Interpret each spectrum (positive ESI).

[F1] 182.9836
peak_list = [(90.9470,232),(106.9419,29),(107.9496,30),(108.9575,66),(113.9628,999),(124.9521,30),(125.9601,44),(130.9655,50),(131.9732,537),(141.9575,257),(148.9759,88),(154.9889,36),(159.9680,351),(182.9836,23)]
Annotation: Likely inorganic or metal-containing ion. RT = 1.5 min

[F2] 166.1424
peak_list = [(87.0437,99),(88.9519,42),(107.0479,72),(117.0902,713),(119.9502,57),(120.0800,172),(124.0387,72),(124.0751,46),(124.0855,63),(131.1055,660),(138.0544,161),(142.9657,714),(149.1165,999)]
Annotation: Ion C7H20NO3+, likely [M+NH4]+ of C7H16O3; structure open. RT = 1.6 min.
Structure candidates for C7H16O3 [M+NH4]+, most likely first: 0.06 3-(3-methoxypropoxy)propan-1-ol, COCCCOCCCO; 0.04 1-(2-methoxypropoxy)propan-2-ol, COC(C)COCC(C)O; 0.03 1-ethoxy-2-(2-methoxyethoxy)ethane, CCOCCOCCOC; 0.87 something else
Annotated peaks: 87.0437 = C4H7O2+ loss of C3H13NO; 117.0902 = C6H13O2+ loss of CH7NO; 131.1055 = C7H15O2+ loss of H2O + NH3; 149.1165 = C7H17O3+ loss of NH3

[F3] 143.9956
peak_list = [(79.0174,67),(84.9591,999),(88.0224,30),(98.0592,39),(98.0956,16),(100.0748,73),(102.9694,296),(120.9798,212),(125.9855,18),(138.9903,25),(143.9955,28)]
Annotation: Likely calcium adduct ion: CaC3H6NO3+. RT = 1.7 min

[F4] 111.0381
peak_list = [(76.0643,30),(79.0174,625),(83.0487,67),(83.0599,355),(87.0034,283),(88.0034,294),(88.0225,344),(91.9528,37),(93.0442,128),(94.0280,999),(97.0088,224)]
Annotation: Unknown. RT = 1.1 min

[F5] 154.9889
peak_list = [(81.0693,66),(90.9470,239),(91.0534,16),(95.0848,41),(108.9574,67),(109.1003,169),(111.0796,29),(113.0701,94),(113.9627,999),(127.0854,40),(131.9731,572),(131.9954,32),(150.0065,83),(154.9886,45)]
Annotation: Likely iron adduct ion: FeC4H7N2O+. RT = 2.1 min

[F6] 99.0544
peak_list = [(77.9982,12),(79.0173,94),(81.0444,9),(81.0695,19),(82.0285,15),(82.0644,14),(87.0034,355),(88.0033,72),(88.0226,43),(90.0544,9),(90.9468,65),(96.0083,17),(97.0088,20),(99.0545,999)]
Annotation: Composition C4H7N2O+; not identified further. This scan alone may not settle the call. RT = 1.2 min

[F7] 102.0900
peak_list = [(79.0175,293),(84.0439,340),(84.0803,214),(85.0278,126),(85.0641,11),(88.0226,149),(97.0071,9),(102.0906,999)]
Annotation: Composition C5H12NO+; not identified further. RT = 1.7 min

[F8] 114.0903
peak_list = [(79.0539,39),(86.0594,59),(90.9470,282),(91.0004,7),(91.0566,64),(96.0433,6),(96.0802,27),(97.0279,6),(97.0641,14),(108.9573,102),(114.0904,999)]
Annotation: Composition C6H12NO+; not identified further. RT = 1.3 min

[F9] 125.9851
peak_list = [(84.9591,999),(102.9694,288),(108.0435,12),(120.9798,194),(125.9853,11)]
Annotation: Likely calcium adduct ion: CaC3H4NO2+. RT = 1.8 min

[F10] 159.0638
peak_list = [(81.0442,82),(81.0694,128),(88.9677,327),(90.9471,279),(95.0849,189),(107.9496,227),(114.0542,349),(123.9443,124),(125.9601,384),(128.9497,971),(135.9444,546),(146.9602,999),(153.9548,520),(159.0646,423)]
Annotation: Likely inorganic or metal-containing ion. RT = 1.5 min

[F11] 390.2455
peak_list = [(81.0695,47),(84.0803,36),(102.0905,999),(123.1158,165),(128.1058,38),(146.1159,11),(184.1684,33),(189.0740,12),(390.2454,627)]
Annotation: Ion C19H36NO7+, likely [M+H]+ of C19H35NO7; structure open. RT = 1.6 min.
Annotated peaks: 81.0695 = C6H9+; 102.0905 = C5H12NO+; 123.1158 = C9H15+; 390.2454 = C19H36NO7+ (precursor)

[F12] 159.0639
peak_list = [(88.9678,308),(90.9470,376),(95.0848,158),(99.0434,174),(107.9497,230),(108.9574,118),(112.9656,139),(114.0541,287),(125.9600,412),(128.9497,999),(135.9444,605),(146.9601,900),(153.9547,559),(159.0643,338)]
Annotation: Likely inorganic or metal-containing ion. RT = 1.1 min

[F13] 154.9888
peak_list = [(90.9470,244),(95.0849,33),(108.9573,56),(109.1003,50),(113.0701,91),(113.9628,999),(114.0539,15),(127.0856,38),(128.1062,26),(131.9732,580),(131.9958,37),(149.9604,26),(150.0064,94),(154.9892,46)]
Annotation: Likely inorganic or metal-containing ion. RT = 1.7 min

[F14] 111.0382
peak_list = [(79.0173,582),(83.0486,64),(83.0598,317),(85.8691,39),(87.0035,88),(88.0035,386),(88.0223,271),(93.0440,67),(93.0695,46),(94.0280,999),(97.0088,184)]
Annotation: Unknown. RT = 1.8 min

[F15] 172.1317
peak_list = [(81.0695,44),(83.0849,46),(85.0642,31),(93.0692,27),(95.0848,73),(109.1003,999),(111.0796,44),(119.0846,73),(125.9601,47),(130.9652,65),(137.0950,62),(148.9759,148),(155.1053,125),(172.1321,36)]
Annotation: Ion C9H18NO2+, likely [M+NH4]+ of C9H14O2; structure open. RT = 2.1 min.
Annotated peaks: 81.0695 = C6H9+ loss of C3H9NO2; 83.0849 = C6H11+ loss of C3H7NO2; 95.0848 = C7H11+ loss of C2H7NO2; 109.1003 = C8H13+ loss of CH5NO2; 111.0796 = C7H11O+ loss of C2H7NO; 119.0846 = C9H11+ loss of 2 H2O + NH3; 137.0950 = C9H13O+ loss of H2O + NH3; 155.1053 = C9H15O2+ loss of NH3; 172.1321 = C9H18NO2+ (precursor)

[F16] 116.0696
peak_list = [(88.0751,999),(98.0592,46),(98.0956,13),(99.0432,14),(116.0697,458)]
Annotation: Ion C5H10NO2+, likely [M+H]+ of C5H9NO2; structure open. RT = 1.5 min.
Annotated peaks: 88.0751 = C4H10NO+ loss of CO; 98.0592 = C5H8NO+ loss of H2O; 116.0697 = C5H10NO2+ (precursor)

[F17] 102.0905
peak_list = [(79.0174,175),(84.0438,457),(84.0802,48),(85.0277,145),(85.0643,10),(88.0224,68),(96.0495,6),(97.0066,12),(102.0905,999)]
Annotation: Composition C5H12NO+; not identified further. RT = 1.1 min

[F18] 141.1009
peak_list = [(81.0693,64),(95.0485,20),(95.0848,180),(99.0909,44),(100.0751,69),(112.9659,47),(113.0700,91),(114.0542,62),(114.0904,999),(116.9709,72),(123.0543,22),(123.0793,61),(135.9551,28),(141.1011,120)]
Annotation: Ion C7H13N2O+, likely [M+H]+ of C7H12N2O; structure open. RT = 1.2 min.
Annotated peaks: 81.0693 = C6H9+ loss of CH4N2O; 99.0909 = C5H11N2+ loss of C2H2O; 100.0751 = C5H10NO+ loss of C2H3N; 113.0700 = C5H9N2O+ loss of C2H4; 114.0904 = C6H12NO+ loss of HCN; 141.1011 = C7H13N2O+ (precursor)

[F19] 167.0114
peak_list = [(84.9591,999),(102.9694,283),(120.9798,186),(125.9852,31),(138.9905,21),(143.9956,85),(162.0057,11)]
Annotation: Likely inorganic or metal-containing ion. RT = 1.4 min

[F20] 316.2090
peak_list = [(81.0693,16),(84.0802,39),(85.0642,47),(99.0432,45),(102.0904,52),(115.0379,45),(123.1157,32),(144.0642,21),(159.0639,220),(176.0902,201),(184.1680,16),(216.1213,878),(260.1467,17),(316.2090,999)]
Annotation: Tentatively COC(=O)CCC(=O)OCCN1C(C)(C)CC(O)CC1(C)C (C16H29NO5, [M+H]+). RT = 1.3 min.
Structure candidates for C16H29NO5 [M+H]+, most likely first: 0.66 COC(=O)CCC(=O)OCCN1C(C)(C)CC(O)CC1(C)C; 0.06 C=C(CC(=O)OC)OOCCN1C(C)(C)CC(O)CC1(C)C; 0.03 COC(=O)CCC(=O)OCCN1C(C)(C)CCC(O)C1(C)C; 0.25 something else
Annotated peaks: 84.0802 = C5H10N+; 85.0642 = C5H9O+; 99.0432 = C5H7O2+; 102.0904 = C5H12NO+; 115.0379 = C5H7O3+; 159.0639 = C7H11O4+; 176.0902 = C7H14NO4+; 216.1213 = C10H18NO4+; 316.2090 = C16H30NO5+ (precursor)

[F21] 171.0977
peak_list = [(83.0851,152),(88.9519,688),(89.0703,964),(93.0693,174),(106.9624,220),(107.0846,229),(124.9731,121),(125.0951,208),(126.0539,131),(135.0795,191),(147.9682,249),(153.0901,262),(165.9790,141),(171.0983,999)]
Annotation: Tentative composition C7H16NaO3+. Another ion of the same compound would help confirm this. RT = 1.6 min

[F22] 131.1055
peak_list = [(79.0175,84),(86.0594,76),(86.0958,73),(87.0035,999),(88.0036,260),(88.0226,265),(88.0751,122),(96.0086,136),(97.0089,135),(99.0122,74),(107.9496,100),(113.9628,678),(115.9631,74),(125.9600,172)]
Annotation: Tentative composition C7H15O2+. Much of the strong signal is not assigned to this ion. RT = 1.6 min

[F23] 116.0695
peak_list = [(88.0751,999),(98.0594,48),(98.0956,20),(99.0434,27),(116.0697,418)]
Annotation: Ion C5H10NO2+, likely [M+H]+ of C5H9NO2; structure open. RT = 1.0 min.
Annotated peaks: 88.0751 = C4H10NO+ loss of CO; 98.0594 = C5H8NO+ loss of H2O; 116.0697 = C5H10NO2+ (precursor)

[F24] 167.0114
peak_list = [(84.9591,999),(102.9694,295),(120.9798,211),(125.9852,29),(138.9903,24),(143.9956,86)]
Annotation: Likely inorganic or metal-containing ion. RT = 1.8 min

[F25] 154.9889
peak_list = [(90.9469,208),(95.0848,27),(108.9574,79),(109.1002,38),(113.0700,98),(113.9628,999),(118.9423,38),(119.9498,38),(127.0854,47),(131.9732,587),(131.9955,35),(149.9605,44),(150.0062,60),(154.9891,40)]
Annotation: Likely inorganic or metal-containing ion. RT = 1.2 min

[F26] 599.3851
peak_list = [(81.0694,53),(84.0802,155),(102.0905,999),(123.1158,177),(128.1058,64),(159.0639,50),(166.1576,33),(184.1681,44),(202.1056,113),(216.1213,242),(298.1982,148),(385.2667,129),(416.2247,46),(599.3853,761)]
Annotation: Fragments with one fitting formula: 123.1158 C9H15+, 84.0802 C5H10N+, 81.0694 C6H9+. Often a marker: 84.0802 (lysine or pipecolate immonium); isomers are possible. RT = 2.1 min

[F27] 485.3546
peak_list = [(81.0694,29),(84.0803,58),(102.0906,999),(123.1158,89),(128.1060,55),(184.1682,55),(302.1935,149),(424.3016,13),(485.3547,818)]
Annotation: Likely CC1(C)CC(OC(=O)CCC(=O)OC2CC(C)(C)N(CCO)C(C)(C)C2)CC(C)(C)N1CCO (C26H48N2O6, [M+H]+). Likely class: Piperidines. RT = 1.5 min.
Structure candidates for C26H48N2O6 [M+H]+, most likely first: 0.72 CC1(C)CC(OC(=O)CCC(=O)OC2CC(C)(C)N(CCO)C(C)(C)C2)CC(C)(C)N1CCO; 0.04 CCON1C(C)(C)CC(OC(=O)CCC(=O)OC2CC(C)(C)N(OCC)C(C)(C)C2)CC1(C)C; 0.24 something else
Annotated peaks: 84.0803 = C5H10N+ tetrahydropyridinium (piperidine type); 102.0906 = C5H12NO+; 123.1158 = C9H15+; 128.1060 = C7H14NO+; 184.1682 = C11H22NO+ (*C1CC(C)(C)N(CCO)C(C)(C)C1); 302.1935 = C15H28NO5+ (*OC(=O)CCC(=O)OC1CC(C)(C)N(CCO)C(C)(C)C1); 485.3547 = C26H49N2O6+ (precursor)

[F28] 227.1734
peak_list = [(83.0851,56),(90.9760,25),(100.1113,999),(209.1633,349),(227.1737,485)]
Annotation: Tentatively 1,8-diazacyclotetradecane-2,7-dione, O=C1CCCCC(=O)NCCCCCCN1 (C12H22N2O2, [M+H]+). RT = 1.3 min.
Structure candidates for C12H22N2O2 [M+H]+, most likely first: 0.65 1,8-diazacyclotetradecane-2,7-dione, O=C1CCCCC(=O)NCCCCCCN1; 0.35 something else
Annotated peaks: 83.0851 = C6H11+; 100.1113 = C6H14N+; 209.1633 = C12H21N2O+ loss of H2O; 227.1737 = C12H23N2O2+ (precursor)

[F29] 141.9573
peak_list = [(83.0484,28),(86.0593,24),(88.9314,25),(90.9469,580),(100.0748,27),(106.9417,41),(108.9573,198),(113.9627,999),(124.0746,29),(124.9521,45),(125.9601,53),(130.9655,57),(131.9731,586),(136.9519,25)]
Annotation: Likely iron adduct ion: FeC3H4NO2+. RT = 1.2 min

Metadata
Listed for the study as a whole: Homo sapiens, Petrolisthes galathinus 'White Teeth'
Instrument: Q Exactive
Study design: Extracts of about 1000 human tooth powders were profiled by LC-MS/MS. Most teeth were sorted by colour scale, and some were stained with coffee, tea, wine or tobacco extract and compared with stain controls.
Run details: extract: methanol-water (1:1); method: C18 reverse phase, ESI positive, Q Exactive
Dataset: phase2 1000 teeth
